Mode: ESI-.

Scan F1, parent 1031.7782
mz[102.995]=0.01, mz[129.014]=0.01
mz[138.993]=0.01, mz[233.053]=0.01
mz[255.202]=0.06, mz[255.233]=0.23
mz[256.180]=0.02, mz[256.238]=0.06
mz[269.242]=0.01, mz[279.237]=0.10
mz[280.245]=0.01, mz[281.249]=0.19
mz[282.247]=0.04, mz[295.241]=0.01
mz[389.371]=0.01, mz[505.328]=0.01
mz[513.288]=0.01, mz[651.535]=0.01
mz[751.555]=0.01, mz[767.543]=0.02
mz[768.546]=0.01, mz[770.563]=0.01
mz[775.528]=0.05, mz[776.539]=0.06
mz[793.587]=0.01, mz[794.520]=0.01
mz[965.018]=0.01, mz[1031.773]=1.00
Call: Best ion formula, uncertain: C61H107O12-. Estimated probability 0.56. Retention 389 s. CE 20.
Fragment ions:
  255.233: C16H31O2-
  281.249: C18H33O2-
  775.528: C45H75O10-
  793.587: C46H81O10-
  1031.773: precursor
Possible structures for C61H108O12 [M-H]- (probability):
  CCCCCC=CCC=CCCCCCCCC(=O)OCC(COC1OC(C(=O)O)C(O)C(O)C1OC(=O)CCCCCCCC=CCCCCCCCC)OC(=O)CCCCCCCCCCCCCCC, p=0.14
  CCCCCC=CCC=CCCCCCCCC(=O)OCC(COC1OC(C(=O)O)C(O)C(O)C1OC(=O)CCCCCCCCCCCCCCC)OC(=O)CCCCCCCC=CCCCCCCCC, p=0.10
  CCCCCC=CCC=CCCCCCCCC(=O)OC1C(OCC(COC(=O)CCCCCCCC=CCCCCCCCC)OC(=O)CCCCCCCCCCCCCCC)OC(C(=O)O)C(O)C1O, p=0.05
  CCCCCC=CCC=CCC=CCCCCCCCCC(=O)OC1C(OCC(COC(=O)CCCCCCCCCCCCCCC)OC(=O)CCCCCCCCCCCCC)OC(C(=O)O)C(O)C1O, p=0.04
  CCCCC=CCCCCCCCC(=O)OC(COC(=O)CCCCCCCCCCCCCCC)COC1OC(C(=O)O)C(O)C(O)C1OC(=O)CCCCCCCCCCCC=CCC=CCCCCC, p=0.03
  not listed, p=0.64

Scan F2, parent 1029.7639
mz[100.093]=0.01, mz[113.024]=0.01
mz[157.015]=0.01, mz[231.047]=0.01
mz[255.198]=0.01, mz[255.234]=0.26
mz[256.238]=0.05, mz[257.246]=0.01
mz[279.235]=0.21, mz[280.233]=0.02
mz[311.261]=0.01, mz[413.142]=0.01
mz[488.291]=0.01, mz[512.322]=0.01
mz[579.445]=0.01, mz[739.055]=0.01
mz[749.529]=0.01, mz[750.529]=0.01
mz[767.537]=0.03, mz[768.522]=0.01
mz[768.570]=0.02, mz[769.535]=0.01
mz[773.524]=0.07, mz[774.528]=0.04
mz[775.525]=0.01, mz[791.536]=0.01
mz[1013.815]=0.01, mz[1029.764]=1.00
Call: Best ion formula, uncertain: C61H105O12-. A better scan would help confirm this. Estimated probability 0.81. Retention 372 s. CE 20.
Fragment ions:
  157.015: C6H5O5-
  255.198: C15H27O3-
  255.234: C16H31O2-
  279.235: C18H31O2-
  767.537: C43H75O11-
  773.524: C45H73O10-
  791.536: C45H75O11-
  1029.764: precursor

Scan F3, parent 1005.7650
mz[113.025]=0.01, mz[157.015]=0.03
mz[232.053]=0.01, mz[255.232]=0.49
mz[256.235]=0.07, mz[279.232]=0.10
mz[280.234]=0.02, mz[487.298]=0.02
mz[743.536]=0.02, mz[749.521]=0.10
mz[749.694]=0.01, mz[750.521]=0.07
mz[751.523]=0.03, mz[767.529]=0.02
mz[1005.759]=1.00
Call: Best ion formula, uncertain: C59H105O12-. Estimated probability 0.69. Retention 385 s. CE 20.
Fragment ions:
  157.015: C6H5O5-
  255.232: C16H31O2-
  279.232: C18H31O2-
  487.298: C36H39O-
  743.536: C41H75O11-
  749.521: C43H73O10-
  1005.759: precursor
Possible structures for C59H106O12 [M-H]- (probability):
  CCCCCC=CCC=CCCCCCCCC(=O)OCC(COC1OC(C(=O)O)C(O)C(O)C1OC(=O)CCCCCCCCCCCCCCC)OC(=O)CCCCCCCCCCCCCCC, p=0.30
  CCCCCC=CCC=CCCCCCCCC(=O)OC1C(OCC(COC(=O)CCCCCCCCCCCCCCC)OC(=O)CCCCCCCCCCCCCCC)OC(C(=O)O)C(O)C1O, p=0.14
  not listed, p=0.56

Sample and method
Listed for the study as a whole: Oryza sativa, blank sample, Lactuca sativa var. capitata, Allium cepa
Acquired on: Waters Xevo G2 Q-Tof
Sample: organism: Zingiber officinale; tissue: rhizome
Study: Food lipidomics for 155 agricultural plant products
